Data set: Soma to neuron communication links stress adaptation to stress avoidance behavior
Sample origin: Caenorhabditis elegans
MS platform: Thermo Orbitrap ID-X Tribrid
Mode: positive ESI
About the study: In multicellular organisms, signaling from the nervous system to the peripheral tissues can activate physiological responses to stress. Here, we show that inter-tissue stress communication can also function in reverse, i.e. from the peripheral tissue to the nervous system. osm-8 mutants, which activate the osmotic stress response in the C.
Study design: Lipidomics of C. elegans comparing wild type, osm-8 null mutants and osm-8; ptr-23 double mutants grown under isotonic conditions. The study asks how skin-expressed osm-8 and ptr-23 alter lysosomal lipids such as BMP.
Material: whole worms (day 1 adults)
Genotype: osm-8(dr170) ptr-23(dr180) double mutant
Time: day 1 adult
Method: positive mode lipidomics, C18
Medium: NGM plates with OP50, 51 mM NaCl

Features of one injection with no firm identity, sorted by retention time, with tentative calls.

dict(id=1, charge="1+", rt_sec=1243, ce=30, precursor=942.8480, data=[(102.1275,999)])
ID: Best ion formula, uncertain: C60H112NO6+. A better scan would help confirm this. Confidence 0.87.

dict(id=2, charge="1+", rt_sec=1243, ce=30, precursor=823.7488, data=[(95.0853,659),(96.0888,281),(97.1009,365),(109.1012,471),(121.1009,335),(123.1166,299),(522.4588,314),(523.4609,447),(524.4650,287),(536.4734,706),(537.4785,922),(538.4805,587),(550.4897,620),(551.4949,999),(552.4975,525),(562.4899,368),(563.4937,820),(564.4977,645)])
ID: Composition C50H99N2O6+; not identified further. This ion alone may not settle the call.

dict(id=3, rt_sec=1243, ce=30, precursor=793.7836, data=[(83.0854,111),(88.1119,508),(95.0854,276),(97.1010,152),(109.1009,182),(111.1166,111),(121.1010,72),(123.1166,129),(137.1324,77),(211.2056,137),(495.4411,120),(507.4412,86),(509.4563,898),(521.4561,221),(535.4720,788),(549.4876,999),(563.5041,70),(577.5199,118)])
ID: Best ion formula, uncertain: C51H102NO4+. The selected precursor is its M+1 isotope peak. Confidence 0.76.

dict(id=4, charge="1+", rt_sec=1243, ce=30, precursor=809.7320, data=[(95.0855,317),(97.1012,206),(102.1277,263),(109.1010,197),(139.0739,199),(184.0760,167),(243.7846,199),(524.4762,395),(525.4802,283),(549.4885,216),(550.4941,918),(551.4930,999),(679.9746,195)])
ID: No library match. Formula: undetermined. By mass alone: 109.1010 C8H13+, 102.1277 C6H16N+, 97.1012 C7H13+, 95.0855 C7H11+.

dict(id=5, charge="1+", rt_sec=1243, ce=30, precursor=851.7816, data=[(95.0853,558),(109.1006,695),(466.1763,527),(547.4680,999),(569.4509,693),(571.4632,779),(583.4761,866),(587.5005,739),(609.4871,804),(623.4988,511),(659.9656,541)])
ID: Best ion formula, uncertain: C52H103N2O6+. This ion alone may not settle the call.

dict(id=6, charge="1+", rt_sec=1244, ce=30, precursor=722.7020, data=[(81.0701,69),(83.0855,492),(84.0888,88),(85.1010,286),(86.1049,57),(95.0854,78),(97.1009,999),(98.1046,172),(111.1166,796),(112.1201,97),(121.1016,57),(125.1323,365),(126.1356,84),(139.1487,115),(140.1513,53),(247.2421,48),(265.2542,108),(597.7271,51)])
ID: Best ion formula, uncertain: C46H92NO4+. Confidence 0.85.
Peaks: m/z 81.0701 C6H9+; m/z 83.0855 C6H11+; m/z 85.1010 C6H13+; m/z 95.0854 C7H11+; m/z 97.1009 C7H13+; m/z 111.1166 C8H15+; m/z 121.1016 C9H13+; m/z 125.1323 C9H17+; m/z 139.1487 C10H19+; m/z 247.2421 C18H31+

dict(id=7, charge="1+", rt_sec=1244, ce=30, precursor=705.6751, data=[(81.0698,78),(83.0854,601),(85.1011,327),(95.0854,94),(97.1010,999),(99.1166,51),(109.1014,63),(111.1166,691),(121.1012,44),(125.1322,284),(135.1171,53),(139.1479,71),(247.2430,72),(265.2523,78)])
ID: Best ion formula, uncertain: C46H89O4+. Confidence 0.59.
Peaks: m/z 81.0698 C6H9+; m/z 83.0854 C6H11+; m/z 85.1011 C6H13+; m/z 95.0854 C7H11+; m/z 97.1010 C7H13+; m/z 99.1166 C7H15+; m/z 109.1014 C8H13+; m/z 111.1166 C8H15+; m/z 121.1012 C9H13+; m/z 125.1322 C9H17+; m/z 135.1171 C10H15+; m/z 139.1479 C10H19+; m/z 265.2523 C18H33O+

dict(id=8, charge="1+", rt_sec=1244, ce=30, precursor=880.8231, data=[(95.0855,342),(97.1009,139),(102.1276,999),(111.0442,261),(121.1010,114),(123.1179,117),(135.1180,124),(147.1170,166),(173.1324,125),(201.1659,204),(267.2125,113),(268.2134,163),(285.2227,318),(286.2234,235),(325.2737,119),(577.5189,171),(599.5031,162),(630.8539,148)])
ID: Best ion formula, uncertain: C55H108NO6+. The selected precursor is its M+2 isotope peak. Confidence 0.54.

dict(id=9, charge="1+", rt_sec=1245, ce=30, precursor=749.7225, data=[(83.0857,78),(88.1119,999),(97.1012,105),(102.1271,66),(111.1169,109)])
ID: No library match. Formula: undetermined. By mass alone: 111.1169 C8H15+, 102.1271 C6H16N+, 97.1012 C7H13+, 88.1119 C5H14N+, 83.0857 C6H11+.

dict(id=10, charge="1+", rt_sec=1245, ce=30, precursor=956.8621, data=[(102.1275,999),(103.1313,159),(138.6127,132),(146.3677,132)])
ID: Best ion formula, uncertain: C61H114NO6+. A better scan would help confirm this. Confidence 0.83.

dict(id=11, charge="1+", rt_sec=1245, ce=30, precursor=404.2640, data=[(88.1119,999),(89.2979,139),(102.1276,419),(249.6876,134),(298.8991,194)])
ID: Best ion formula, uncertain: C20H38NO7+. A better scan would help confirm this. Confidence 0.77.
Peaks: m/z 88.1119 C5H14N+; m/z 102.1276 C6H16N+

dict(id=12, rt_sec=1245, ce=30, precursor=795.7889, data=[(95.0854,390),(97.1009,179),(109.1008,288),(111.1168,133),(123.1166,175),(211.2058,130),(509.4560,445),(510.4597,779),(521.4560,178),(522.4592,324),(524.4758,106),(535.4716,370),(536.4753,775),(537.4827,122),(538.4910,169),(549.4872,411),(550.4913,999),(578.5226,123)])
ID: Best ion formula, uncertain: C50H103N2O4+. This ion alone may not settle the call. Some main peaks are unassigned, so the spectrum may be mixed. The spectrum may be mixed.

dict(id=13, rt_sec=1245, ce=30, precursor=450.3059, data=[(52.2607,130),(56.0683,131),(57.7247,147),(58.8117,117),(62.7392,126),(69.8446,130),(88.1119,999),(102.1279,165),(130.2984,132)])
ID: Best ion formula, uncertain: C22H44NO8+. This ion alone may not settle the call. Confidence 0.68.
Peaks: m/z 88.1119 C5H14N+; m/z 102.1279 C6H16N+

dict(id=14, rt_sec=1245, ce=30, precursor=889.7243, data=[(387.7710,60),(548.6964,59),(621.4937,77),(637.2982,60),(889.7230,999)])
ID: Composition C56H98NaO6+; not identified further. This ion alone may not settle the call. The spectrum may be mixed.

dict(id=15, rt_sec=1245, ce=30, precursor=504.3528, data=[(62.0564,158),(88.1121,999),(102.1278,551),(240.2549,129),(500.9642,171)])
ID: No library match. Tentative formulas, best first: C26H50NO8+ 0.47. By mass alone: 102.1278 C6H16N+, 88.1121 C5H14N+.

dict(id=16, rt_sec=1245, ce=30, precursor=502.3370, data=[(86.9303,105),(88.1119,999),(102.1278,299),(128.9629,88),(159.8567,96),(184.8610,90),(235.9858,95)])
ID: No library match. Tentative formulas, best first: C26H48NO8+ 0.30. By mass alone: 102.1278 C6H16N+, 88.1119 C5H14N+.

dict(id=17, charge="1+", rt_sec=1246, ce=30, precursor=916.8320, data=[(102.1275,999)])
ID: Best ion formula, uncertain: C58H110NO6+. A better scan would help confirm this. Confidence 0.89.

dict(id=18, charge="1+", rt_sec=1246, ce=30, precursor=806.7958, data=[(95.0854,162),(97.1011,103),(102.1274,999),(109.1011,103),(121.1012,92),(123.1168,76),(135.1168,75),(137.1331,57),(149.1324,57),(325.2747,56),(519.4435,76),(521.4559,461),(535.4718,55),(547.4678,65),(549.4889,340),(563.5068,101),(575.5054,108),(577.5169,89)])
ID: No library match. Formula: undetermined. By mass alone: 149.1324 C11H17+, 135.1168 C10H15+, 123.1168 C9H15+, 121.1012 C9H13+, 109.1011 C8H13+, 102.1274 C6H16N+, 97.1011 C7H13+, 95.0854 C7H11+.

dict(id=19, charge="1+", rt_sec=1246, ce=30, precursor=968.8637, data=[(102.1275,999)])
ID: Best ion formula, uncertain: C62H114NO6+. A better scan would help confirm this. Confidence 0.89.

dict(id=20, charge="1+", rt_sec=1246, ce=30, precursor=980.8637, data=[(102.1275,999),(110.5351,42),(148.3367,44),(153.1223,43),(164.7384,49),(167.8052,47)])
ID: Best ion formula, uncertain: C63H114NO6+. Confidence 0.75.

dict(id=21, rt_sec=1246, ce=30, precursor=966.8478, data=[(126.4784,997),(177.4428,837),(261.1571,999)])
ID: Best ion formula, uncertain: C62H112NO6+. A better scan would help confirm this. Some main peaks are unassigned, so the spectrum may be mixed.

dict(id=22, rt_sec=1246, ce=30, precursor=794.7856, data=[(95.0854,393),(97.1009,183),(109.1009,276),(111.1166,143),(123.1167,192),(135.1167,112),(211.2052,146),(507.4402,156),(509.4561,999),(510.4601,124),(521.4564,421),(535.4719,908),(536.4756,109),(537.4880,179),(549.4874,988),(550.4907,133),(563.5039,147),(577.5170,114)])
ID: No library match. Formula: undetermined. By mass alone: 135.1167 C10H15+, 123.1167 C9H15+, 111.1166 C8H15+, 109.1009 C8H13+, 97.1009 C7H13+, 95.0854 C7H11+. The spectrum may be mixed.

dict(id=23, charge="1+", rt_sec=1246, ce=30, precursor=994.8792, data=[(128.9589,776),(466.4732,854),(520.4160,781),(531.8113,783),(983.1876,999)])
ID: Best ion formula, uncertain: C64H116NO6+. A better scan would help confirm this. Some main peaks are unassigned, so the spectrum may be mixed.

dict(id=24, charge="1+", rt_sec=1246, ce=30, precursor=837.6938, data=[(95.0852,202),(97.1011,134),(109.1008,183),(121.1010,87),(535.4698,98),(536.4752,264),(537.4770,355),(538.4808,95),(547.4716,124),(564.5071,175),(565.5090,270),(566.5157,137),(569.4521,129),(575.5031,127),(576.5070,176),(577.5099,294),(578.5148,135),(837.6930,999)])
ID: Composition C52H94NaO6+; not identified further. Confidence 0.96. The spectrum may be mixed.
Peaks: m/z 95.0852 C7H11+; m/z 97.1011 C7H13+; m/z 109.1008 C8H13+; m/z 121.1010 C9H13+; m/z 547.4716 C35H63O4+; m/z 569.4521 C35H62NaO4+; m/z 575.5031 C37H67O4+; m/z 837.6930 C52H94NaO6+ precursor

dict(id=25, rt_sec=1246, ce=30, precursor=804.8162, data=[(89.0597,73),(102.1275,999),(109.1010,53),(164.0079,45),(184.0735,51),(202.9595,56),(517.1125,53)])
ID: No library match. Formula: undetermined. By mass alone: 109.1010 C8H13+, 102.1275 C6H16N+, 89.0597 C4H9O2+.
